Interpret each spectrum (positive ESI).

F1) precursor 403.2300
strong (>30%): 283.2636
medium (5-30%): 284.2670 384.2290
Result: Best ion formula, uncertain: C20H35O8+. This scan alone may not settle the call. Estimated probability 0.70. Retention time: 30.6 min.

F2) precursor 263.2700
strong (>30%): 132.1385 [C7H18NO+]
medium (5-30%): 104.9923
Result: Best ion formula, uncertain: C14H35N2O2+. Estimated probability 0.74. Retention time: 31.2 min.

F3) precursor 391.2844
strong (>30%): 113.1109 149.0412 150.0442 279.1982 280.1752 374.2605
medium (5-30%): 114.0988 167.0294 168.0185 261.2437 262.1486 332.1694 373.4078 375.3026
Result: Composition C24H39O4+; not identified further. This scan alone may not settle the call. Some main peaks are unassigned, so the spectrum may be mixed. Retention time: 29.8 min.

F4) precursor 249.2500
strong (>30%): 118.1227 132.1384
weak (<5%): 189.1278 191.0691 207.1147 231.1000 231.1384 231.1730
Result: Unassigned. Retention time: 30.2 min.

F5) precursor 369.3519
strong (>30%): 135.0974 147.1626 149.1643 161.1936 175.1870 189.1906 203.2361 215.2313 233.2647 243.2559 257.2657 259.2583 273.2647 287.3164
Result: Composition C27H45+; not identified further. This scan alone may not settle the call. Some main peaks are unassigned, so the spectrum may be mixed. Retention time: 29.6 min.

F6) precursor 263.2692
strong (>30%): 132.1385 [C7H18NO+]
medium (5-30%): 104.9922
Result: Best ion formula, uncertain: C14H35N2O2+. Estimated probability 0.74. Retention time: 30.1 min.

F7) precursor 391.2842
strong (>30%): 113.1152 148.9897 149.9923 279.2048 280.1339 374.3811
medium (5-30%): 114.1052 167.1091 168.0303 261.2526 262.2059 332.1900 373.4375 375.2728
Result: Composition C24H39O4+; not identified further. This scan alone may not settle the call. Some main peaks are unassigned, so the spectrum may be mixed. Retention time: 30.1 min.

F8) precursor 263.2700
strong (>30%): 132.1384 [C7H18NO+]
medium (5-30%): 104.9922
weak (<5%): 146.1539
Result: Best ion formula, uncertain: C14H35N2O2+. Estimated probability 0.74. Retention time: 30.6 min.

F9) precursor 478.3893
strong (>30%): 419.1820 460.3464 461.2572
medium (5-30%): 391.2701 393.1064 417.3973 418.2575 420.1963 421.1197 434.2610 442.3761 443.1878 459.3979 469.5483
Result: Best ion formula, uncertain: C29H52NO4+. This scan alone may not settle the call. Retention time: 29.6 min.

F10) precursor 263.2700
strong (>30%): 132.1385 [C7H18NO+]
medium (5-30%): 104.9923
weak (<5%): 146.1544
Result: Best ion formula, uncertain: C14H35N2O2+. Estimated probability 0.74. Retention time: 29.5 min.

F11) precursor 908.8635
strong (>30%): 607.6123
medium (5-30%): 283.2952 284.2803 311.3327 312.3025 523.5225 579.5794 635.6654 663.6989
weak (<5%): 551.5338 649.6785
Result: Composition C57H114NO6+; not identified further. Retention time: 30.5 min.

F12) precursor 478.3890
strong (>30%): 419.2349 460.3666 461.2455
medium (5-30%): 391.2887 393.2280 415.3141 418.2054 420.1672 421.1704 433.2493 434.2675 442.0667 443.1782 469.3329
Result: Best ion formula, uncertain: C29H52NO4+. This scan alone may not settle the call. Retention time: 31.0 min.

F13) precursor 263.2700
strong (>30%): 132.1385 [C7H18NO+]
medium (5-30%): 104.9923
weak (<5%): 146.1543
Result: Best ion formula, uncertain: C14H35N2O2+. Estimated probability 0.74. Retention time: 30.2 min.

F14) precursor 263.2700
strong (>30%): 132.1385 [C7H18NO+]
medium (5-30%): 104.9923
Result: Best ion formula, uncertain: C14H35N2O2+. Estimated probability 0.74. Retention time: 29.9 min.

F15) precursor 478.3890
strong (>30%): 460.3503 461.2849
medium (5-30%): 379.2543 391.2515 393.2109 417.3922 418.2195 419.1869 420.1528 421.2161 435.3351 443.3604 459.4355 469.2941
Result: Composition C29H52NO4+; not identified further. This scan alone may not settle the call. Retention time: 29.8 min.

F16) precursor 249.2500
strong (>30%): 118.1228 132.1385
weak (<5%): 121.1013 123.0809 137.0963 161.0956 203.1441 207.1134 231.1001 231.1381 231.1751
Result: No confident match or formula. Retention time: 30.3 min.

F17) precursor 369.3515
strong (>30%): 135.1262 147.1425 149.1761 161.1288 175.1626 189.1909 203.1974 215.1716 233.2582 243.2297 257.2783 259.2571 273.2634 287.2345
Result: Best ion formula, uncertain: C27H45+. This scan alone may not settle the call. Some main peaks are unassigned, so the spectrum may be mixed. Retention time: 29.7 min.

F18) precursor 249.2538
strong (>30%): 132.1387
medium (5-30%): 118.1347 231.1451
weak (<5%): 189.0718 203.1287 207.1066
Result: Fragments with one fitting formula: 132.1387 C7H18NO+. Retention time: 31.0 min.

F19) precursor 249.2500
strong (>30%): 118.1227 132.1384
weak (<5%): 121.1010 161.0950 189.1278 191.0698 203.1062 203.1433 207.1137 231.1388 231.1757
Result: Unknown. Retention time: 30.5 min.

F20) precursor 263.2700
strong (>30%): 132.1385 [C7H18NO+]
medium (5-30%): 104.9923
Result: Best ion formula, uncertain: C14H35N2O2+. Estimated probability 0.74. Retention time: 31.0 min.

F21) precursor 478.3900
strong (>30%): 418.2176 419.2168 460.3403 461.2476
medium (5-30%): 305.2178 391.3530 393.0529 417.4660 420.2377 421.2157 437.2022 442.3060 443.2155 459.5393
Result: Best ion formula, uncertain: C29H52NO4+. This scan alone may not settle the call. Retention time: 30.8 min.

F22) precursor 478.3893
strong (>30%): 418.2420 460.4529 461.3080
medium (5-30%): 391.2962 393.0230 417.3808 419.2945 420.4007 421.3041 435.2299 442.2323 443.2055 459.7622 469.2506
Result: Best ion formula, uncertain: C29H52NO4+. This scan alone may not settle the call. Retention time: 30.2 min.

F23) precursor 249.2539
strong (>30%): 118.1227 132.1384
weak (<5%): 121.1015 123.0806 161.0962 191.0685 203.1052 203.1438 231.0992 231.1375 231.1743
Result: Fragments with one fitting formula: 132.1384 C7H18NO+, 118.1227 C6H16NO+. Retention time: 30.7 min.

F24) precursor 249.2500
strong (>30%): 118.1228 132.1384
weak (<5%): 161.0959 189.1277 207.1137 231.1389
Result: No annotation. Retention time: 30.0 min.

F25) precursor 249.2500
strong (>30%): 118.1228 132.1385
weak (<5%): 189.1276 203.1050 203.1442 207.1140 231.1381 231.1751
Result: Unknown. Retention time: 29.8 min.

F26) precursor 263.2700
strong (>30%): 132.1385 [C7H18NO+]
medium (5-30%): 104.9922
weak (<5%): 146.1543
Result: Best ion formula, uncertain: C14H35N2O2+. Estimated probability 0.74. Retention time: 30.9 min.

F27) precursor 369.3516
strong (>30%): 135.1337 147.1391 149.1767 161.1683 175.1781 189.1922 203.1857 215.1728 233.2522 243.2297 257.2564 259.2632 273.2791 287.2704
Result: Best ion formula, uncertain: C27H45+. This scan alone may not settle the call. Some main peaks are unassigned, so the spectrum may be mixed. Retention time: 30.3 min.

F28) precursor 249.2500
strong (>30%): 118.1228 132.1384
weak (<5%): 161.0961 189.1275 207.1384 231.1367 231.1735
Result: Unassigned. Retention time: 30.8 min.

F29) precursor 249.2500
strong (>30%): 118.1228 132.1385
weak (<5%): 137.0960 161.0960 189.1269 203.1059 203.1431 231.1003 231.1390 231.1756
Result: No annotation. Retention time: 31.1 min.

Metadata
Sample origin: Homo sapiens
Instrument: LTQ Velos ETD
Run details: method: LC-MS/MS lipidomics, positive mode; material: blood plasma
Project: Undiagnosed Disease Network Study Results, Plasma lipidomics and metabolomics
